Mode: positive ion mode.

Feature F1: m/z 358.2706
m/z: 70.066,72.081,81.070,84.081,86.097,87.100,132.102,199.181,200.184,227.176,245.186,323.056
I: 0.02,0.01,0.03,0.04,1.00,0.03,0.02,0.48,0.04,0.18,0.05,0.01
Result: Ion C18H36N3O4+, likely [M+H]+ of C18H35N3O4; structure open. Estimated probability 0.99. tR 195 s.
Structure candidates for C18H35N3O4 [M+H]+, most likely first: Leu-leu-leu, CC(C)CC(N)C(=O)NC(CC(C)C)C(=O)NC(CC(C)C)C(=O)O: 0.15 | Ile-Ile-Ile, CCC(C)C(N)C(=O)NC(C(=O)NC(C(=O)O)C(C)CC)C(C)CC: 0.04 | none of these: 0.81

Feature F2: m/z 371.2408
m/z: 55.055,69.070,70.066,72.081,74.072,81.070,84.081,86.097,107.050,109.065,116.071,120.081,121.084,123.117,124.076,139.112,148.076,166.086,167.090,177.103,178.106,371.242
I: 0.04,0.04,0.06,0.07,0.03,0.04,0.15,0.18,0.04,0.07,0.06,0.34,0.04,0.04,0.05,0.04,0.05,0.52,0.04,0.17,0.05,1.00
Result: By mass alone: 120.081 C8H10N+, 86.097 C5H12N+, 84.081 C5H10N+. Tentative formulas, best first: C16H31N6O4+, score 0.12. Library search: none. tR 189 s.

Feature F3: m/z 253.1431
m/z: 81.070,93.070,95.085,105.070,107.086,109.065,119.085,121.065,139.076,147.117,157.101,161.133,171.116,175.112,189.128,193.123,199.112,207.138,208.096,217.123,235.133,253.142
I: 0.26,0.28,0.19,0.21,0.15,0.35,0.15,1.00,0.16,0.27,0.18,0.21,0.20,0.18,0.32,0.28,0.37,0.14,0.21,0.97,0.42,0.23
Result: Losses from the precursor: H2O to 235.133, 2 H2O to 217.123, 3 H2O to 199.112, CH2O2 + H2O to 189.128. By mass alone: 121.065 C8H9O+, 109.065 C7H9O+, 93.070 C7H9+. No formula scored well. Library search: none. tR 192 s.

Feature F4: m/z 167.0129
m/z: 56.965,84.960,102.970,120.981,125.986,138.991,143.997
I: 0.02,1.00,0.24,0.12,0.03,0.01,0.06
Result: Reads as inorganic or metal-containing ion. Estimated probability 0.80. tR 195 s.

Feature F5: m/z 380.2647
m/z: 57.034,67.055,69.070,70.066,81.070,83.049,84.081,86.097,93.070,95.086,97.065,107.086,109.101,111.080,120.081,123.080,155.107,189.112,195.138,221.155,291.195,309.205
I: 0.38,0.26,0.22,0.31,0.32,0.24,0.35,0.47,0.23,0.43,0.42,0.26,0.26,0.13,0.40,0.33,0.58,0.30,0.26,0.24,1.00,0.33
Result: Peaks explained: 291.195 C18H27O3+, 155.107 C9H15O2+, 97.065 C6H9O+, 95.086 C7H11+. Tentative composition C18H38NO7+. Estimated probability 0.78. tR 186 s.

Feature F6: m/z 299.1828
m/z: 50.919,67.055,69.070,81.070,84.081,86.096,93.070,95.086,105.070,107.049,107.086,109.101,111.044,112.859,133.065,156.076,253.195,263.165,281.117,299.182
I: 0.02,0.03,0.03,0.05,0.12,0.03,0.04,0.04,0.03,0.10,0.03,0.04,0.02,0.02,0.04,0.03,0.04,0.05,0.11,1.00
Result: By mass alone: 93.070 C7H9+, 84.081 C5H10N+, 81.070 C6H9+. No formula scored well. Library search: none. tR 196 s.

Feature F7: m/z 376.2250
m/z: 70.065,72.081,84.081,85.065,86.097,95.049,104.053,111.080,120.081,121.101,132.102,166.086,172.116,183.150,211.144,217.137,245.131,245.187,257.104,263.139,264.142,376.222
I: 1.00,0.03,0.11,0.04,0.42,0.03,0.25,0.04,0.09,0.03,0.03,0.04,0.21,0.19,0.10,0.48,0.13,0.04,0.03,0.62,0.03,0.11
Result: Main product ions: 263.139 C14H19N2O3+, 86.097 C5H12N+, 70.065 C4H8N+. Ion C20H30N3O4+, likely [M+H]+ of C20H29N3O4; structure open. Estimated probability 0.75. tR 186 s.

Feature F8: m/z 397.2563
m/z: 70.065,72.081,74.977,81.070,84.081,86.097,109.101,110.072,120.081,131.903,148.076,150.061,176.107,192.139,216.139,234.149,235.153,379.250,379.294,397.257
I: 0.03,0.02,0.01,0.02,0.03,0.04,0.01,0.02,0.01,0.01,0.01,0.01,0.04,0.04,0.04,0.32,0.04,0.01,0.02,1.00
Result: By mass alone: 86.097 C5H12N+, 84.081 C5H10N+, 70.065 C4H8N+. No formula scored well. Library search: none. tR 195 s.

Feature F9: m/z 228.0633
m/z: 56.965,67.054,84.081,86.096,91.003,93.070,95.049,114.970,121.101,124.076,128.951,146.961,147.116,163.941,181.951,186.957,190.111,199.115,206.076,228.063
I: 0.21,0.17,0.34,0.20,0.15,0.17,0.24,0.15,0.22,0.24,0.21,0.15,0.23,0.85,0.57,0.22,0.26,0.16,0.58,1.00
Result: Reads as inorganic or metal-containing ion. A better scan would help confirm this. Estimated probability 0.78. tR 190 s.

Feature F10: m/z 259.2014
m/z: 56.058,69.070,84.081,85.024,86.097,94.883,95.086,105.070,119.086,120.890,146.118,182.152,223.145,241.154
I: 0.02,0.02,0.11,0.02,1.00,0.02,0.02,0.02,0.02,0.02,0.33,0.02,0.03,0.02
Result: [M+H]+ of C13H26N2O3; a weak lead is Leu-leu-ome, COC(=O)C(CC(C)C)NC(=O)C(N)CC(C)C or something close to it. Class: Carboxylic acids and derivatives. Estimated probability 0.51. tR 184 s.
Structure candidates for C13H26N2O3 [M+H]+, most likely first: Leu-leu-ome, COC(=O)C(CC(C)C)NC(=O)C(N)CC(C)C: 0.51 | none of these: 0.49

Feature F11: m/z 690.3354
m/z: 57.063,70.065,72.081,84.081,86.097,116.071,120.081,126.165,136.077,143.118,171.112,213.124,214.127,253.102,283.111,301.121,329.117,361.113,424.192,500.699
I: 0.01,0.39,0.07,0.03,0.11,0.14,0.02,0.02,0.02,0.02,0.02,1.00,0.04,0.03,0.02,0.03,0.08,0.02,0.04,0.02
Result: Assigned ions: 213.124 C10H17N2O3+, 116.071 C5H10NO2+, 86.097 C5H12N+, 72.081 C4H10N+, 70.065 C4H8N+. Ion C30H52N5O11S+, likely [M+H]+ of C30H51N5O11S; structure open. Estimated probability 0.88. tR 189 s.
Structure candidates for C30H51N5O11S [M+H]+, most likely first: CSCCC(NCC(=O)C(O)C(O)C(O)CO)C(=O)NC(C)C(=O)NC(CC(C)C)C(=O)N1CCCC1C(=O)N1CCCC1C(=O)O (in silico): 0.20 | none of these: 0.80

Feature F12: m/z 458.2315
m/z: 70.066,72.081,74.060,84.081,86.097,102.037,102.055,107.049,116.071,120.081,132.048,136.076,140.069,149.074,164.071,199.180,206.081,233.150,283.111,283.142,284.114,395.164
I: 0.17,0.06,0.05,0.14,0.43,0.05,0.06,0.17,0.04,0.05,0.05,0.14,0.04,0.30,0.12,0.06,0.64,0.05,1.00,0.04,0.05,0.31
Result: Tentative formulas, best first: C21H36N3O6S+, score 0.52. The first would be C21H35N3O6S as [M+H]+. If C21H36N3O6S+: peaks explained: 283.111 C13H19N2O3S+, 206.081 C11H12NO3+, 86.097 C5H12N+. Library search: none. tR 194 s.

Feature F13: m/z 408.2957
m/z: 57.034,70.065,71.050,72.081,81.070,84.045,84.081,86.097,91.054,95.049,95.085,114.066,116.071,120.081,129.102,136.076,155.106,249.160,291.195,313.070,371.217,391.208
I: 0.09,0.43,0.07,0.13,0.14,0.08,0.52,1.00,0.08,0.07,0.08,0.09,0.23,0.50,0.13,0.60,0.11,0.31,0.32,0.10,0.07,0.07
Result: Tentative formulas, best first: C20H42NO7+, score 0.66. If C20H42NO7+: fragments: 291.195 C18H27O3+, 155.106 C9H15O2+, 81.070 C6H9+. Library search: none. tR 184 s.

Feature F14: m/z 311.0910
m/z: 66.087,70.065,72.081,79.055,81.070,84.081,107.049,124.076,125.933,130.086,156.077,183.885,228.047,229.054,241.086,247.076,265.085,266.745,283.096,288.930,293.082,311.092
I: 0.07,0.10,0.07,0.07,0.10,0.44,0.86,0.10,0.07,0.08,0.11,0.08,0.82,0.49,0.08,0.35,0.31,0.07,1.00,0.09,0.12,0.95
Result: Losses from the precursor: CO to 283.096, CH2O2 + H2O to 247.076. By mass alone: 156.077 C6H10N3O2+, 107.049 C7H7O+, 84.081 C5H10N+. No formula scored well. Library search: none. tR 191 s.

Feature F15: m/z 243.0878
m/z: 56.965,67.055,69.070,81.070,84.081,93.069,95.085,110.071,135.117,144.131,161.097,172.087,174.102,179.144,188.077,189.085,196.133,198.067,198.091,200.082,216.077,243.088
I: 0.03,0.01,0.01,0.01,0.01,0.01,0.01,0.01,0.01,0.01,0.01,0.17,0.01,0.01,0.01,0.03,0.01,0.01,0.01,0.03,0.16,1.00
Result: Losses from the precursor: HCN to 216.077, HNCO to 200.082. Fragment formulas: 216.077 C11H10N3O2+, 200.082 C11H10N3O+, 198.067 C11H8N3O+, 172.087 C10H10N3+. Likely lumichrome, Cc1cc2nc3[nH]c(=O)[nH]c(=O)c3nc2cc1C (C12H10N4O2, [M+H]+). Class: Pteridines and derivatives. Estimated probability 0.74. tR 191 s.
Structure candidates for C12H10N4O2 [M+H]+, most likely first: lumichrome, Cc1cc2nc3[nH]c(=O)[nH]c(=O)c3nc2cc1C: 0.74 | 8,9-dimethyl-1H-pyrimido[5,4-c]cinnoline-2,4-dione, Cc1cc2nnc3c(=O)[nH]c(=O)[nH]c3c2cc1C: 0.05 | none of these: 0.21

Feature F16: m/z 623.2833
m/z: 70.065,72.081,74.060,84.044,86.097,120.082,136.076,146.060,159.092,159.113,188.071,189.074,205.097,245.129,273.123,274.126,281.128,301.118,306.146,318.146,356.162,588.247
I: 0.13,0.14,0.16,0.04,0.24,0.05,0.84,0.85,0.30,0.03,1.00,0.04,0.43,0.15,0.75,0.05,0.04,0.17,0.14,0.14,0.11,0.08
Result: Peaks explained: 273.123 C15H17N2O3+, 205.097 C11H13N2O2+, 188.071 C11H10NO2+, 159.092 C10H11N2+, 146.060 C9H8NO+, 136.076 C8H10NO+. Tentative composition C31H39N6O8+. Estimated probability 0.76. tR 187 s.

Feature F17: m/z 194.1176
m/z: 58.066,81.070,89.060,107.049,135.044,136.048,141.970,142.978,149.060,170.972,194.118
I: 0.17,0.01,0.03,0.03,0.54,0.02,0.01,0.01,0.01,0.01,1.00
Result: Losses from the precursor: C3H9N to 135.044. Fragment formulas: 135.044 C8H7O2+, 107.049 C7H7O+, 58.066 C3H8N+. [M]+ of C11H16NO2; best candidate, uncertain: (4-carboxyphenyl)methyl-trimethylazanium, C[N+](C)(C)Cc1ccc(C(=O)O)cc1. Estimated probability 0.58. tR 185 s.
Structure candidates for C11H16NO2 [M]+, most likely first: (4-carboxyphenyl)methyl-trimethylazanium, C[N+](C)(C)Cc1ccc(C(=O)O)cc1: 0.58 | (3-carboxyphenyl)methyl-trimethylazanium, C[N+](C)(C)Cc1cccc(C(=O)O)c1: 0.06 | none of these: 0.36

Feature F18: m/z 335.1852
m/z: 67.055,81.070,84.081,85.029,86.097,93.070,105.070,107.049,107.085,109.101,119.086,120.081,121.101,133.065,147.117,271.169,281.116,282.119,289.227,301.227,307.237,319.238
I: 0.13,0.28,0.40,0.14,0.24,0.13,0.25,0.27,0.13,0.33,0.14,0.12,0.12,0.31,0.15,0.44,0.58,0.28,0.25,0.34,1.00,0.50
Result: Losses from the precursor: CH2O2 + H2O to 271.169. By mass alone: 109.101 C8H13+, 84.081 C5H10N+, 81.070 C6H9+. No formula scored well. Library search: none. tR 197 s.

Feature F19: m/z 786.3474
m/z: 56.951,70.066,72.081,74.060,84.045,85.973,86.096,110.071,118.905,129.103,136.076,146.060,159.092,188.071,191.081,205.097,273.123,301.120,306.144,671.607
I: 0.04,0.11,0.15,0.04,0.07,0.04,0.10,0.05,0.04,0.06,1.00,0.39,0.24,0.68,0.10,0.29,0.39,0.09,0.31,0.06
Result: By mass alone: 159.092 C10H11N2+, 136.076 C8H10NO+, 72.081 C4H10N+. No formula scored well. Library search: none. tR 191 s.

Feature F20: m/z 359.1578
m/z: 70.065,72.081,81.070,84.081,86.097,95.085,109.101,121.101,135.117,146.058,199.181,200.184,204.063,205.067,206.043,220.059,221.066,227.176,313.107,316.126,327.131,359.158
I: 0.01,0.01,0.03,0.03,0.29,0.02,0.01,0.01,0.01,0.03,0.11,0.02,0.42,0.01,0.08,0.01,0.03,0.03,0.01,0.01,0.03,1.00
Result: Ion C17H24N2NaO5+, likely [M+Na]+ of C17H24N2O5; structure open. Estimated probability 0.76. tR 189 s.

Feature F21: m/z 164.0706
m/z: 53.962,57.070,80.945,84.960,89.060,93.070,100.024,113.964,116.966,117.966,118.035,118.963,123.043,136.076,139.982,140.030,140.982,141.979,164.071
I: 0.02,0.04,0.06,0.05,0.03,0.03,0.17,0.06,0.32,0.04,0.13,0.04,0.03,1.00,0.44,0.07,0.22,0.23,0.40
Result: Losses from the precursor: CO to 136.076. Ion formula C9H10NO2+; adduct and structure open. Another ion of the same compound would help confirm this. Some main peaks are unassigned, so the spectrum may be mixed. tR 186 s.

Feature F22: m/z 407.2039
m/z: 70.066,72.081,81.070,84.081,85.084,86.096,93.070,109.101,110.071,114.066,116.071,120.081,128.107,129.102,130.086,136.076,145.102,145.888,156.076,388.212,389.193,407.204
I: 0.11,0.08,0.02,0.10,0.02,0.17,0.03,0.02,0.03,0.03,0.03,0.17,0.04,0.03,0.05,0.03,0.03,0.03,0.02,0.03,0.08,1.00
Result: Losses from the precursor: H2O to 389.193. Tentative formulas, best first: C18H27N6O5+, score 0.57. The first would be C18H26N6O5 as [M+H]+. If C18H27N6O5+: fragments: 120.081 C8H10N+, 86.096 C5H12N+, 70.066 C4H8N+. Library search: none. tR 188 s.
